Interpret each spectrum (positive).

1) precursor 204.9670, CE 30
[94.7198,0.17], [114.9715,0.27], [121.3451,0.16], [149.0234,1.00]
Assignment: Reads as inorganic or metal-containing ion. This scan alone may not settle the call. (p = 0.78) The spectrum may be mixed. It comes off at 126 s.

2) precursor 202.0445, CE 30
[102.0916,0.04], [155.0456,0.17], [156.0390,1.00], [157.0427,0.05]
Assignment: Ion formula C9H11ClNO2+; adduct and structure open. The selected precursor is its M+2 isotope peak. It comes off at 127 s.

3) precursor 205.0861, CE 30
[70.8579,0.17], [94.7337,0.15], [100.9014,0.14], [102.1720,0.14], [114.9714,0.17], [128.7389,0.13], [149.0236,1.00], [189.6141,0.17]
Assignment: Ion formula C12H13O3+; adduct and structure open. Much of the strong signal is not assigned to this ion. It comes off at 128 s.

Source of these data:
Organism or sample type: Thermus thermophilus
MS platform: Thermo Orbitrap Exploris 120
Method: positive ion mode
Group: thermophile
Strain: isolate AR1
Treatment: thermophilic isolate inoculated, 55 C for 48 hours
Material: sterilized milk culture
Run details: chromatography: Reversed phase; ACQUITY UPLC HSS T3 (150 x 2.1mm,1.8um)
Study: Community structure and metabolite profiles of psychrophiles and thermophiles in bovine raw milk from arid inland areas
